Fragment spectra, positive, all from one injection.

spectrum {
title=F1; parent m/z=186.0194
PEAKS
43.0175 [100] "C2H3O+ (C5H5NO2S lost)"
45.9385 [11]
54.0777 [11]
70.0521 [11]
82.0637 [62] "C5H8N+ (C2O3S lost)"
82.9377 [11]
84.0882 [57]
110.0230 [11] "C5H4NO2+ (C2H4OS lost)"
}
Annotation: Ion formula probably C7H8NO3S+. Possibly formed in the source. Elutes at 162 s. Energy setting: 20.

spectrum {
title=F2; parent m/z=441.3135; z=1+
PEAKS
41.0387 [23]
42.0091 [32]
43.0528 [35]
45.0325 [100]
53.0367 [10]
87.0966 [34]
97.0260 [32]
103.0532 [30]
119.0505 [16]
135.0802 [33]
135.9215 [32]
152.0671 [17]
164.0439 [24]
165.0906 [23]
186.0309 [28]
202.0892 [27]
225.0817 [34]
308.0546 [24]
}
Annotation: Small ions: 45.0325 C2H5O+, 43.0528 C3H7+, 41.0387 C3H5+. Elutes at 162 s. Energy setting: 20.

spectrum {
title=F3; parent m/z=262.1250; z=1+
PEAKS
43.0185 [10] "C2H3O+"
44.9962 [10] "CHO2+"
45.0332 [19] "C2H5O+"
46.0643 [33] "C2H8N+"
55.0538 [11] "C4H7+"
56.0488 [11] "C3H6N+"
57.0321 [36] "C3H5O+"
58.0636 [10] "C3H8N+"
59.0718 [90]
60.0797 [70] "C3H10N+"
71.0848 [11] "C5H11+ (C6H9NO6 lost)"
76.0216 [14]
85.0274 [100] "C4H5O2+ (C7H15NO4 lost)"
114.0521 [9]
144.0992 [35]
203.0528 [22] "C8H11O6+ (C3H9N lost)"
218.1395 [11] "C10H20NO4+ (CO2 lost)"
262.1250 [34] "precursor"
}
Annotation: C11H20NO6+; most likely C11H19NO6 as [M+H]+. No structure assigned. Elutes at 162 s. Energy setting: 20.

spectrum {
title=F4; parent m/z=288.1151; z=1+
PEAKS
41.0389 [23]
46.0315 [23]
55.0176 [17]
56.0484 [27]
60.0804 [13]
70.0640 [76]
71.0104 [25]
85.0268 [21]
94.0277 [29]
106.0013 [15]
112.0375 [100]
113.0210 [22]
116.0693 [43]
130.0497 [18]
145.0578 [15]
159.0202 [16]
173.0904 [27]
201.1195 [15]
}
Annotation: Small ions: 116.0693 C5H10NO2+, 70.0640 C4H8N+, 60.0804 C3H10N+, 56.0484 C3H6N+, 55.0176 C3H3O+, 41.0389 C3H5+. Elutes at 162 s. Energy setting: 20.

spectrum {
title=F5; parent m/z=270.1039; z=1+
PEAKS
45.0324 [29] "C2H5O+"
56.0492 [100] "C3H6N+"
70.0642 [91] "C4H8N+"
71.0834 [37] "C5H11+ (C4H6N3NaO5 lost)"
72.0794 [41] "C4H10N+ (C5H7N2NaO5 lost)"
99.0524 [39] "C2H8N2NaO+ (C7H9NO4 lost)"
100.0673 [58]
112.0851 [34]
115.0479 [53]
116.0672 [44]
120.0833 [34]
122.0723 [47]
135.0912 [34] "C8H11N2+ (CH6NNaO5 lost)"
139.0483 [91]
145.0585 [29]
185.0991 [36]
189.0125 [56]
224.1011 [64] "C8H15N3NaO3+ (CH2O2 lost)"
}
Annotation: Ion formula probably C9H17N3NaO5+. This ion alone may not settle the call. Elutes at 163 s. Energy setting: 20.

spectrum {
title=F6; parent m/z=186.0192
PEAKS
50.0156 [76]
58.9954 [43] "C2H3S+ (C5H5NO3 lost)"
94.0510 [100]
95.9872 [17]
102.9747 [19]
110.0230 [17] "C5H4NO2+ (C2H4OS lost)"
111.8672 [17]
112.0155 [91]
124.1076 [70]
149.0167 [17]
159.0021 [17]
}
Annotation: Ion formula probably C7H8NO3S+. Possibly formed in the source. Elutes at 163 s. Energy setting: 20.

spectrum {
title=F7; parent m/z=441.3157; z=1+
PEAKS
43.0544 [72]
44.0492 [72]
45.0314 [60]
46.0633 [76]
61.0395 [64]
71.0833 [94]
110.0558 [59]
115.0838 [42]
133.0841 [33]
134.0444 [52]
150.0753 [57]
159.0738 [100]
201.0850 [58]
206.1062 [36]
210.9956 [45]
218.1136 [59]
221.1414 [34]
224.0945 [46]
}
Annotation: Small ions: 71.0833 C5H11+, 46.0633 C2H8N+, 45.0314 C2H5O+, 44.0492 C2H6N+, 43.0544 C3H7+. Elutes at 163 s. Energy setting: 20.

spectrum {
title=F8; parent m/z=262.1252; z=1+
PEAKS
43.0174 [23] "C2H3O+"
44.0492 [24] "C2H6N+"
46.0643 [14] "C2H8N+"
57.0325 [44] "C3H5O+"
58.0638 [62] "C3H8N+"
59.0728 [49]
60.0797 [100] "C3H10N+"
61.0759 [15]
85.0272 [86] "C4H5O2+ (C7H15NO4 lost)"
103.0371 [15] "C4H7O3+ (C7H13NO3 lost)"
112.0617 [14]
130.0464 [14]
145.1017 [15]
159.0733 [19]
172.0835 [14]
186.0485 [14]
227.0810 [14]
262.1267 [49] "precursor"
}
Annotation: Ion formula probably C11H20NO6+. Elutes at 163 s. Energy setting: 20.

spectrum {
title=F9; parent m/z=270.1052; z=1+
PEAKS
43.0401 [47]
54.0327 [51]
55.0531 [56] "C4H7+"
56.0491 [100] "C3H6N+"
57.0330 [70] "C3H5O+"
63.8907 [19]
70.0667 [76]
73.0273 [35] "C3H5O2+ (C6H12N3NaO3 lost)"
74.0298 [77]
82.0466 [41]
121.0365 [42] "C4H6N2NaO+ (C5H11NO4 lost)"
122.0689 [54]
124.0722 [42]
125.0240 [19] "C6H5O3+ (C3H12N3NaO2 lost)"
143.0322 [84]
150.0505 [55]
224.0990 [38] "C8H15N3NaO3+ (CH2O2 lost)"
226.1176 [40] "C8H17N3NaO3+ (CO2 lost)"
}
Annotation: Ion formula probably C9H17N3NaO5+. This ion alone may not settle the call. Elutes at 163 s. Energy setting: 20.

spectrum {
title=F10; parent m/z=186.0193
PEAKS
43.0167 [100] "C2H3O+ (C5H5NO2S lost)"
54.0326 [71] "C3H4N+ (C4H4O3S lost)"
55.0156 [43]
58.9942 [54] "C2H3S+ (C5H5NO3 lost)"
68.0484 [65] "C4H6N+ (C3H2O3S lost)"
70.9798 [85]
87.8669 [12]
109.0360 [12]
128.0499 [12]
143.8569 [12]
158.0242 [71]
180.0285 [12]
}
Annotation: Ion formula probably C7H8NO3S+. Possibly formed in the source. Elutes at 163 s. Energy setting: 20.

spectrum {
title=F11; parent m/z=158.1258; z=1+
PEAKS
41.0387 [22] "C3H5+ (C4H11N3O lost)"
42.0337 [30] "C2H4N+ (C5H12N2O lost)"
43.0164 [24]
44.0119 [29] "CH2NO+ (C6H14N2 lost)"
46.0643 [88] "C2H8N+ (C5H8N2O lost)"
55.0541 [16] "C4H7+ (C3H9N3O lost)"
56.0486 [20] "C3H6N+ (C4H10N2O lost)"
57.0309 [15]
58.9938 [27]
70.0636 [100] "C4H8N+ (C3H8N2O lost)"
71.0476 [35]
71.0608 [26] "C3H7N2+ (C4H9NO lost)"
74.0647 [14]
82.9148 [4]
86.0845 [4]
86.0947 [5] "C5H12N+ (C2H4N2O lost)"
128.8372 [4]
142.1484 [4]
}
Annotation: Ion formula probably C7H16N3O+. A better scan would help confirm this. Elutes at 163 s. Energy setting: 20.

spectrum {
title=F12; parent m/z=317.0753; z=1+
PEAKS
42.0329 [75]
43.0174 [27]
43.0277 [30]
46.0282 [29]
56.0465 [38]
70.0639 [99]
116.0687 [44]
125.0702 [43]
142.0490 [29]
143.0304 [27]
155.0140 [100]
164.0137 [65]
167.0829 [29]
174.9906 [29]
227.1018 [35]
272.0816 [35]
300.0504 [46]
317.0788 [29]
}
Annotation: Mass differences fit NH3 to 300.0504. Small ions: 116.0687 C5H10NO2+, 70.0639 C4H8N+, 43.0174 C2H3O+, 42.0329 C2H4N+. Formula candidates: C10H18N2NaO6S+ 0.21; C12H17N2O6S+ 0.14. Elutes at 164 s. Energy setting: 20.

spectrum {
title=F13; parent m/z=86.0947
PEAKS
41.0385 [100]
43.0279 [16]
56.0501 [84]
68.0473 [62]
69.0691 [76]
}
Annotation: Mass differences fit NH3 to 69.0691. Formula candidates: C5H12N+ 0.63. If right, neutral C5H11N, [M+H]+. Under C5H12N+: fragments: 69.0691 C5H9+, 56.0501 C3H6N+, 41.0385 C3H5+. Elutes at 164 s. Energy setting: 20.

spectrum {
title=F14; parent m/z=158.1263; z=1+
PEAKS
41.0381 [24] "C3H5+ (C4H11N3O lost)"
41.0426 [20]
43.0538 [31] "C3H7+ (C4H9N3O lost)"
44.0491 [27] "C2H6N+ (C5H10N2O lost)"
46.0645 [23] "C2H8N+ (C5H8N2O lost)"
53.0013 [16] "C3HO+ (C4H15N3 lost)"
56.0487 [17] "C3H6N+ (C4H10N2O lost)"
69.0687 [17] "C5H9+ (C2H7N3O lost)"
70.0349 [11]
70.0652 [100] "C4H8N+ (C3H8N2O lost)"
70.9656 [9]
71.0487 [30] "C4H7O+ (C3H9N3 lost)"
75.0312 [5]
82.0611 [5]
86.0960 [22] "C5H12N+ (C2H4N2O lost)"
91.9680 [5]
117.0663 [5]
135.1716 [5]
}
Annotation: Composition C7H16N3O+; not identified further. A better scan would help confirm this. Elutes at 164 s. Energy setting: 20.

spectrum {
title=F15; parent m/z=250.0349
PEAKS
43.0174 [12] "C2H3O+"
44.9784 [14] "CHS+"
46.0662 [13] "C2H8N+"
53.0390 [14] "C4H5+ (C4H7NO6S lost)"
54.0328 [16] "C3H4N+ (C5H8O6S lost)"
56.0483 [12] "C3H6N+ (C5H6O6S lost)"
58.9947 [71] "C2H3S+ (C6H9NO6 lost)"
72.0512 [12]
76.0212 [16] "C2H6NS+ (C6H6O6 lost)"
84.0782 [12]
112.0184 [27]
128.0339 [12] "C5H6NO3+ (C3H6O3S lost)"
140.0162 [31] "C6H6NOS+ (C2H6O5 lost)"
148.0684 [13]
158.0241 [25]
186.0192 [100] "C7H8NO3S+ (CH2O2 + H2O lost)"
186.0565 [15]
234.1115 [13]
}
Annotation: Ion formula probably C8H12NO6S+. A better scan would help confirm this. Elutes at 164 s. Energy setting: 20.

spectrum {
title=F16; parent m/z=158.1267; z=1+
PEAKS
41.0376 [41] "C3H5+ (C4H11N3O lost)"
43.0539 [22] "C3H7+ (C4H9N3O lost)"
44.0481 [17] "C2H6N+ (C5H10N2O lost)"
46.0634 [17] "C2H8N+ (C5H8N2O lost)"
47.0680 [16]
54.0292 [5]
57.0328 [14] "C3H5O+ (C4H11N3 lost)"
57.0427 [32] "C2H5N2+ (C5H11NO lost)"
69.0704 [30] "C5H9+ (C2H7N3O lost)"
70.0653 [97] "C4H8N+ (C3H8N2O lost)"
71.0599 [100] "C3H7N2+ (C4H9NO lost)"
72.0488 [17]
72.9345 [24]
86.0935 [23]
89.9056 [5]
95.0782 [19]
114.0723 [24]
131.0622 [26]
}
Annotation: Composition C7H16N3O+; not identified further. A better scan would help confirm this. Elutes at 164 s. Energy setting: 20.

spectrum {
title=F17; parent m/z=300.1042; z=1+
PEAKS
57.0688 [16] "C4H9+"
58.0355 [19]
60.0438 [16] "C2H6NO+"
71.0592 [12]
82.0269 [10] "C4H4NO+"
85.0288 [17] "C4H5O2+"
109.0488 [19] "C3H9O4+ (C10H9NO3 lost)"
124.0743 [100] "C7H10NO+ (C6H8O6 lost)"
125.0334 [10]
125.0744 [12]
153.0293 [27]
170.0404 [8]
170.0525 [6]
185.9672 [8]
197.0741 [13]
228.1023 [11]
259.0986 [9]
260.0685 [15]
}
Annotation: Ion formula probably C13H18NO7+. A better scan would help confirm this. Elutes at 164 s. Energy setting: 20.

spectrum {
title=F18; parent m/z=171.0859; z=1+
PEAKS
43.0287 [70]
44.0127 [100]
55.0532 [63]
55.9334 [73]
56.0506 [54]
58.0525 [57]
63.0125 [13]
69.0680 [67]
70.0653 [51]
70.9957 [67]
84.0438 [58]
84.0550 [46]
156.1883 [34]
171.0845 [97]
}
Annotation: Small ions: 70.0653 C4H8N+, 69.0680 C5H9+. Elutes at 164 s. Energy setting: 20.

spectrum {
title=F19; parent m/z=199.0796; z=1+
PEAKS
42.0337 [21] "C2H4N+ (C5H7N3O3 lost)"
43.0183 [38] "C2H3O+ (C5H8N4O2 lost)"
43.0287 [29]
43.0679 [25]
44.0491 [32] "C2H6N+ (C5H5N3O3 lost)"
44.0595 [14]
45.0323 [32] "C2H5O+ (C5H6N4O2 lost)"
56.0358 [27]
57.0415 [25]
69.0702 [16] "C5H9+ (C2H2N4O3 lost)"
70.0633 [100] "C4H8N+ (C3H3N3O3 lost)"
113.0703 [16] "C5H9N2O+ (C2H2N2O2 lost)"
130.0801 [4]
156.0624 [24]
171.0852 [49] "C6H11N4O2+ (CO lost)"
171.0990 [15]
}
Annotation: Ion formula probably C7H11N4O3+. A better scan would help confirm this. Elutes at 164 s. Energy setting: 20.

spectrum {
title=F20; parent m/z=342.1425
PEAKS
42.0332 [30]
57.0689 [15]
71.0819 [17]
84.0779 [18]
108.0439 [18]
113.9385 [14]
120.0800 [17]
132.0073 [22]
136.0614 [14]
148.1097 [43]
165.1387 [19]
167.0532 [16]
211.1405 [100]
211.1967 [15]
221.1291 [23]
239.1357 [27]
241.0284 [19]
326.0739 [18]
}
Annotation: Small ions: 165.1387 C10H17N2+, 57.0689 C4H9+, 42.0332 C2H4N+. Elutes at 165 s. Energy setting: 20.

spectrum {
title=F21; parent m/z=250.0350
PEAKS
44.0483 [20] "C2H6N+"
54.0407 [34]
55.0156 [20]
58.9943 [55] "C2H3S+ (C6H9NO6 lost)"
70.0287 [20] "C3H4NO+ (C5H8O5S lost)"
73.0084 [23]
73.0270 [20] "C3H5O2+ (C5H7NO4S lost)"
84.0824 [25]
86.0058 [21] "C3H4NS+ (C5H8O6 lost)"
86.9883 [25] "C3H3OS+ (C5H9NO5 lost)"
128.0340 [19] "C5H6NO3+ (C3H6O3S lost)"
129.0353 [20] "C6H9OS+ (C2H3NO5 lost)"
140.0131 [50]
146.0458 [19] "C5H8NO4+ (C3H4O2S lost)"
158.0255 [72] "C6H8NO2S+ (C2H4O4 lost)"
186.0189 [100]
205.1286 [22]
216.0276 [25]
}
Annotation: Ion formula probably C8H12NO6S+. A better scan would help confirm this. Elutes at 165 s. Energy setting: 20.

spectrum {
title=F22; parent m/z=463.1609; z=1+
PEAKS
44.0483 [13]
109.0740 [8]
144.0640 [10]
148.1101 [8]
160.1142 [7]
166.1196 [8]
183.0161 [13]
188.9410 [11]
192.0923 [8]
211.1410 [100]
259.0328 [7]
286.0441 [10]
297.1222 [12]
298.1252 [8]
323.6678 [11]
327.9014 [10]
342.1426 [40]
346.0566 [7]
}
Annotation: Small ions: 44.0483 C2H6N+. Formula candidates: C21H27N4O6S+ 0.13. Elutes at 165 s. Energy setting: 20.

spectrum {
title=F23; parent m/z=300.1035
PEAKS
42.9454 [6]
45.0326 [92] "C2H5O+"
58.8986 [6]
59.0480 [29] "C3H7O+"
96.0457 [28] "C5H6NO+"
97.9808 [6]
109.0505 [79] "C3H9O4+ (C10H9NO3 lost)"
110.8786 [6]
124.0732 [100] "C7H10NO+ (C6H8O6 lost)"
125.0336 [27]
125.0772 [29]
153.0299 [27]
170.0402 [31]
181.0593 [27]
187.1048 [28]
197.0913 [29]
226.9812 [16]
237.0375 [28] "C11H9O6+ (C2H9NO lost)"
}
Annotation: Ion formula probably C13H18NO7+. A better scan would help confirm this. Elutes at 165 s. Energy setting: 20.

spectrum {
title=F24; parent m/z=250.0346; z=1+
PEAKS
40.9602 [18]
41.0400 [31] "C3H5+"
54.0329 [21] "C3H4N+ (C5H8O6S lost)"
55.0165 [23] "C3H3O+ (C5H9NO5S lost)"
56.0473 [19] "C3H6N+ (C5H6O6S lost)"
58.9938 [100] "C2H3S+ (C6H9NO6 lost)"
60.9928 [36] "CHO3+ (C7H11NO3S lost)"
76.0218 [27] "C2H6NS+ (C6H6O6 lost)"
88.0381 [26] "C3H6NO2+ (C5H6O4S lost)"
100.0213 [33] "C4H6NS+ (C4H6O6 lost)"
100.0362 [25]
112.0187 [54]
112.0369 [25] "C5H6NO2+ (C3H6O4S lost)"
120.0648 [14] "C4H10NO3+ (C4H2O3S lost)"
140.0163 [11] "C6H6NOS+ (C2H6O5 lost)"
185.0527 [23]
186.0206 [66] "C7H8NO3S+ (CH2O2 + H2O lost)"
214.0700 [15]
}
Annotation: Ion formula probably C8H12NO6S+. A better scan would help confirm this. Elutes at 165 s. Energy setting: 20.

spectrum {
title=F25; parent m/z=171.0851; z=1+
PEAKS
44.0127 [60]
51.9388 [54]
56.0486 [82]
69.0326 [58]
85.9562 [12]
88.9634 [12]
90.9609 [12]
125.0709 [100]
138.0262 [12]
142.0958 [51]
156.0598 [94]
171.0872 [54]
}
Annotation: Ion formula probably C6H11N4O2+. A better scan would help confirm this. Elutes at 165 s. Energy setting: 20.

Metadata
Source: Homo sapiens
MS platform: Bruker TIMS tof MS
Preparation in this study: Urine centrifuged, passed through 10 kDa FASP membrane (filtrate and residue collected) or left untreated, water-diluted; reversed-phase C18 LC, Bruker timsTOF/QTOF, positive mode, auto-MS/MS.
Sample metadata: extract: untreated raw urine; material: urine; factor: Metabolite peak Area; chromatography: Reversed phase; Bruker Intensity Solo 1.8 C18-2 (2.1 × 100 mm 1.8 μm 90 Å)
Study: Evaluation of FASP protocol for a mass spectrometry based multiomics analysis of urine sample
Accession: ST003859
